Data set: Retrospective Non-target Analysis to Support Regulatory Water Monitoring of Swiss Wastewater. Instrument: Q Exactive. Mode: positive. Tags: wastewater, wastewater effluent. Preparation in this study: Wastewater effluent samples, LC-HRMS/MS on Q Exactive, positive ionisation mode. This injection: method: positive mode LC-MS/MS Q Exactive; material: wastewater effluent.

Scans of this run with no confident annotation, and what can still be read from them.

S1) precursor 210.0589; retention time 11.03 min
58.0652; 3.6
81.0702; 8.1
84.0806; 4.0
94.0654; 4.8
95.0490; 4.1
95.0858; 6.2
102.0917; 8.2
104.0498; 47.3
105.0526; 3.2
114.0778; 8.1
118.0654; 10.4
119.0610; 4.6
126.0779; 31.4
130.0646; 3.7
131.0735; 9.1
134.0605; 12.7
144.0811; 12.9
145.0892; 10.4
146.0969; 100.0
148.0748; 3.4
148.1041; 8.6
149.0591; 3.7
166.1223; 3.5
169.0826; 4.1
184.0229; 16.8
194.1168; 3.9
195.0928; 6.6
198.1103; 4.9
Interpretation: Fragments with one fitting formula: 146.0969 C10H12N+, 144.0811 C10H10N+, 118.0654 C8H8N+, 104.0498 C7H6N+, 95.0858 C7H11+, 81.0702 C6H9+.

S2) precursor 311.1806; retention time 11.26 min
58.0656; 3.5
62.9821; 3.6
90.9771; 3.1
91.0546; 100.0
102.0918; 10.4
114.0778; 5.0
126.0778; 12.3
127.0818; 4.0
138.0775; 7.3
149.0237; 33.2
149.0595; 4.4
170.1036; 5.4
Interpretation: Fragments with one fitting formula: 102.0918 C5H12NO+, 91.0546 C7H7+. Commonly read as 91.0546 (benzyl or tropylium), though other structures fit.

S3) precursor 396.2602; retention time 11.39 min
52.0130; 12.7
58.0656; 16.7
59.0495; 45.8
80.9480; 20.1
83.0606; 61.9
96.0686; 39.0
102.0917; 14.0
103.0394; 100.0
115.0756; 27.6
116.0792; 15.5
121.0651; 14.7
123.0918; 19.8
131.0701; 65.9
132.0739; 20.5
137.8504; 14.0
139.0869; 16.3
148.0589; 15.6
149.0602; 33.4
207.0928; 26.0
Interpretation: Fragments with one fitting formula: 139.0869 C7H11N2O+, 123.0918 C7H11N2+, 121.0651 C8H9O+, 115.0756 C6H11O2+, 103.0394 C4H7O3+, 102.0917 C5H12NO+, 83.0606 C4H7N2+, 59.0495 C3H7O+, 58.0656 C3H8N+.

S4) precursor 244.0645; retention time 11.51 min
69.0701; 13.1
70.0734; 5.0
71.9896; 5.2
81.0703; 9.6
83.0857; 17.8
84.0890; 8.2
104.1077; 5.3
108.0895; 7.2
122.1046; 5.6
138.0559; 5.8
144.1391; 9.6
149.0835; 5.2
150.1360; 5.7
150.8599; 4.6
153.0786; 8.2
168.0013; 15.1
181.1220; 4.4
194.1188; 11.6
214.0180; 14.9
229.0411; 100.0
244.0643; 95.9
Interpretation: Ranked ion formulas (unconfirmed): C10H14NO4S+, score 0.54. The first would be C10H13NO4S as [M+H]+. Assuming C10H14NO4S+: assigned ions: 214.0180 C8H8NO4S+, 138.0559 C7H8NO2+, 83.0857 C6H11+, 81.0703 C6H9+, 71.9896 C2H2NS+, 69.0701 C5H9+.

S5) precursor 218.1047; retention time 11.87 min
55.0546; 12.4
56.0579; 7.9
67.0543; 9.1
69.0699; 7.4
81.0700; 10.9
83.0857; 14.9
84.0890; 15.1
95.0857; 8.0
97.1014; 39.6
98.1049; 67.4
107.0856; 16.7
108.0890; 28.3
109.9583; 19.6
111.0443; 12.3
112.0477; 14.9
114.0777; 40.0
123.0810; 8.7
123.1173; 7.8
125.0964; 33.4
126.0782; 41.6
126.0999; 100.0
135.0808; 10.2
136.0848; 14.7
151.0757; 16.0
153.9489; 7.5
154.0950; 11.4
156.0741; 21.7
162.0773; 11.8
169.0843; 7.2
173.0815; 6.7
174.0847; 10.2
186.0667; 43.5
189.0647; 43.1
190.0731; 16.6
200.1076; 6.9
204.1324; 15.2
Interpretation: Neutral losses: C2H4 to 190.0731. Fragments with one fitting formula: 173.0815 C8H13O4+, 125.0964 C8H13O+, 123.0810 C8H11O+, 107.0856 C8H11+, 97.1014 C7H13+, 95.0857 C7H11+, 83.0857 C6H11+, 81.0700 C6H9+, 69.0699 C5H9+, 67.0543 C5H7+, 55.0546 C4H7+.

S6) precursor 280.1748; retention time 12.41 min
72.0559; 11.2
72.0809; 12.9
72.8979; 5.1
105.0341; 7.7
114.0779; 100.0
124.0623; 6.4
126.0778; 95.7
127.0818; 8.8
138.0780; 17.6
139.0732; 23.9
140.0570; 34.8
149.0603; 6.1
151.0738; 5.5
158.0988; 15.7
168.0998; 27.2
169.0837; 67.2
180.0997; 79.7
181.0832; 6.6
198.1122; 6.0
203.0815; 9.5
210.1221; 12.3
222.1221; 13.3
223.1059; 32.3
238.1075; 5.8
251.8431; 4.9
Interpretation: Fragments with one fitting formula: 72.0809 C4H10N+, 72.0559 C2H6N3+.

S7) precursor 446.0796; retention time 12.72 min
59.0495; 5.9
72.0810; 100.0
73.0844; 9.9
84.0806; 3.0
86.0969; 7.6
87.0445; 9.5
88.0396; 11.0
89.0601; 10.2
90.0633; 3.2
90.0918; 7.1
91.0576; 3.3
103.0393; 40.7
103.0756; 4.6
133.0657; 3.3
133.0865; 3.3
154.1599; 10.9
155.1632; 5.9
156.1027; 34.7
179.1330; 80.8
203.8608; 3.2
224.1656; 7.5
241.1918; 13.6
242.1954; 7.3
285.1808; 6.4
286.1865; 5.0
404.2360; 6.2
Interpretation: Fragments with one fitting formula: 156.1027 C8H14NO2+, 154.1599 C10H20N+, 103.0393 C4H7O3+, 90.0918 C4H12NO+, 89.0601 C4H9O2+, 88.0396 C3H6NO2+, 87.0445 C4H7O2+, 86.0969 C5H12N+, 72.0810 C4H10N+, 59.0495 C3H7O+.

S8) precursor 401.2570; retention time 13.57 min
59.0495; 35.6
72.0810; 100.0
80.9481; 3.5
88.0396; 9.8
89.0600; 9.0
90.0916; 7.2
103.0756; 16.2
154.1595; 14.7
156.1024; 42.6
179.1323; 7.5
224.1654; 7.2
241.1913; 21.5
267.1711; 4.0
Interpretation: Fragments with one fitting formula: 156.1024 C8H14NO2+, 154.1595 C10H20N+, 103.0756 C5H11O2+, 90.0916 C4H12NO+, 89.0600 C4H9O2+, 88.0396 C3H6NO2+, 72.0810 C4H10N+, 59.0495 C3H7O+.

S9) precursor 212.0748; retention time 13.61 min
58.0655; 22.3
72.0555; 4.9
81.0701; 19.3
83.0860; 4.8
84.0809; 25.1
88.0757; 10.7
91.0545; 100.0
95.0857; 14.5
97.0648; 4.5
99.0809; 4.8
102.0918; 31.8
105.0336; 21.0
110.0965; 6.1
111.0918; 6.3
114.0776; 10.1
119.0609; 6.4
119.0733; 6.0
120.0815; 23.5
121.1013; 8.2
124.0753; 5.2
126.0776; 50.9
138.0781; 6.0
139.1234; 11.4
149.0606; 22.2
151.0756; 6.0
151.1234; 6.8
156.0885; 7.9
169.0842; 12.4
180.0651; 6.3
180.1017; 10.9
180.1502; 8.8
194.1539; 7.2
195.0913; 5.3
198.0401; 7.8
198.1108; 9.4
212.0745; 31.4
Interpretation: Best ion formula, uncertain: C10H14NO2S+. Confidence 0.63.
Fragment ions: 212.0745 precursor; 180.1017 C10H14NO2+ (S lost); 151.0756 C9H11O2+ (CH3NS lost); 149.0606 C9H9O2+ (CH5NS lost); 124.0753 C7H10NO+ (C3H4OS lost); 121.1013 C9H13+ (CHNO2S lost); 120.0815 C8H10N+ (C2H4O2S lost); 110.0965 C7H12N+; 105.0336 C7H5O+; 99.0809 C6H11O+; 97.0648 C6H9O+; 95.0857 C7H11+; 91.0545 C7H7+; 88.0757 C4H10NO+; 84.0809 C5H10N+; 83.0860 C6H11+; 81.0701 C6H9+; 58.0655 C3H8N+

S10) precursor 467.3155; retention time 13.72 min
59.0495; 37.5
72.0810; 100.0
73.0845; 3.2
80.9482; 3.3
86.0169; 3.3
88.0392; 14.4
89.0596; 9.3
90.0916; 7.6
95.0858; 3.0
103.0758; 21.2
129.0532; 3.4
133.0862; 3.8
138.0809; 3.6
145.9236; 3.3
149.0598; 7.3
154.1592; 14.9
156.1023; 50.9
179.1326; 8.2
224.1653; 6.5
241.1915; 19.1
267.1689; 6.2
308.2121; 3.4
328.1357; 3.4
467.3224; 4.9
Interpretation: Fragments with one fitting formula: 156.1023 C8H14NO2+, 154.1592 C10H20N+, 103.0758 C5H11O2+, 90.0916 C4H12NO+, 89.0596 C4H9O2+, 88.0392 C3H6NO2+, 72.0810 C4H10N+, 59.0495 C3H7O+.

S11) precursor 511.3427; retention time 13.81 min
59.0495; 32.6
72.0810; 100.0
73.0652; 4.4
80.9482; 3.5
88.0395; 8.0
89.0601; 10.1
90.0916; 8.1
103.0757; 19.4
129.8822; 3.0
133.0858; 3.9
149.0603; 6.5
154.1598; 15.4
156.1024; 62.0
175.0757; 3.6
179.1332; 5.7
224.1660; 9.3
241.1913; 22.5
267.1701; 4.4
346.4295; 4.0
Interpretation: Fragments with one fitting formula: 156.1024 C8H14NO2+, 154.1598 C10H20N+, 103.0757 C5H11O2+, 90.0916 C4H12NO+, 89.0601 C4H9O2+, 88.0395 C3H6NO2+, 72.0810 C4H10N+, 59.0495 C3H7O+.

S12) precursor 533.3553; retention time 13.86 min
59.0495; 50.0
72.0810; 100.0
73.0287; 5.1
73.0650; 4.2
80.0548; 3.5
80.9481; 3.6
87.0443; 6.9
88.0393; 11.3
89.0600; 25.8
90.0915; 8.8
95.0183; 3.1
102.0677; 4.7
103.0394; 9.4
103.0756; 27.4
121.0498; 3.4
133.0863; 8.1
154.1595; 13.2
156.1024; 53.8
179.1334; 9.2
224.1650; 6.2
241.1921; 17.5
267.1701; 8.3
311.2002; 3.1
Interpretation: Fragments with one fitting formula: 156.1024 C8H14NO2+, 154.1595 C10H20N+, 133.0863 C6H13O3+, 103.0756 C5H11O2+, 103.0394 C4H7O3+, 90.0915 C4H12NO+, 89.0600 C4H9O2+, 88.0393 C3H6NO2+, 87.0443 C4H7O2+, 73.0287 C3H5O2+, 72.0810 C4H10N+, 59.0495 C3H7O+. Commonly read as 89.0600 (polyethylene glycol unit), though other structures fit.

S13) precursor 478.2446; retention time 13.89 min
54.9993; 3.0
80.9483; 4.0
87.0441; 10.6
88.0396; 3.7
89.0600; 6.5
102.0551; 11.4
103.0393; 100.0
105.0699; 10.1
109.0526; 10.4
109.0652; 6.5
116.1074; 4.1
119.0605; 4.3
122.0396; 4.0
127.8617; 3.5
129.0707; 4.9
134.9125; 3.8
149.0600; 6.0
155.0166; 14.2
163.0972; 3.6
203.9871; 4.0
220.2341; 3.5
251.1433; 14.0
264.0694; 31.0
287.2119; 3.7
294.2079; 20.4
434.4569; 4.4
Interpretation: Fragments with one fitting formula: 109.0652 C7H9O+, 105.0699 C8H9+, 103.0393 C4H7O3+, 102.0551 C4H8NO2+, 89.0600 C4H9O2+, 87.0441 C4H7O2+.

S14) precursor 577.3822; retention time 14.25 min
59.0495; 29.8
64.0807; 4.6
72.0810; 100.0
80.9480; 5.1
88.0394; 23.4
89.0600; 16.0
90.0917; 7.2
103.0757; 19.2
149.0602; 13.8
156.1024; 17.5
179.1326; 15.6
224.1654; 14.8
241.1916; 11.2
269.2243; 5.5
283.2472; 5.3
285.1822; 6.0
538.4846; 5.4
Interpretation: Fragments with one fitting formula: 156.1024 C8H14NO2+, 103.0757 C5H11O2+, 90.0917 C4H12NO+, 89.0600 C4H9O2+, 88.0394 C3H6NO2+, 72.0810 C4H10N+, 59.0495 C3H7O+. Commonly read as 89.0600 (polyethylene glycol unit), though other structures fit.

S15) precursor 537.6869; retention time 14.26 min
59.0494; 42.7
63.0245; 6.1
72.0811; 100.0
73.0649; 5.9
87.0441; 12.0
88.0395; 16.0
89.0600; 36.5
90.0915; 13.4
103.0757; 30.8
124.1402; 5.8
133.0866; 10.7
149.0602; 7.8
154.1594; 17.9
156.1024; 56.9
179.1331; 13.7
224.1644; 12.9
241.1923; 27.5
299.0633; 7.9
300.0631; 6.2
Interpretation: Fragments with one fitting formula: 156.1024 C8H14NO2+, 154.1594 C10H20N+, 133.0866 C6H13O3+, 103.0757 C5H11O2+, 90.0915 C4H12NO+, 89.0600 C4H9O2+, 88.0395 C3H6NO2+, 87.0441 C4H7O2+, 73.0649 C4H9O+, 72.0811 C4H10N+, 59.0494 C3H7O+. Commonly read as 89.0600 (polyethylene glycol unit), though other structures fit.

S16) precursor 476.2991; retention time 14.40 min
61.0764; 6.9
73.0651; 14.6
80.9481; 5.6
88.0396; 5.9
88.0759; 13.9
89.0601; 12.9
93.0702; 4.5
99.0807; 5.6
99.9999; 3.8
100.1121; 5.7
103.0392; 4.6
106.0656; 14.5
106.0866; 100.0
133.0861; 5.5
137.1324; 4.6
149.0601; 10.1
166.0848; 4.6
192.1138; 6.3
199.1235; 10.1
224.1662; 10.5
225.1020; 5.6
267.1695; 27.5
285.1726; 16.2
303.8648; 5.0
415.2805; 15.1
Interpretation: Fragments with one fitting formula: 133.0861 C6H13O3+, 106.0866 C4H12NO2+, 106.0656 C7H8N+, 100.1121 C6H14N+, 99.0807 C6H11O+, 89.0601 C4H9O2+, 88.0759 C4H10NO+, 88.0396 C3H6NO2+, 73.0651 C4H9O+, 61.0764 C2H9N2+.
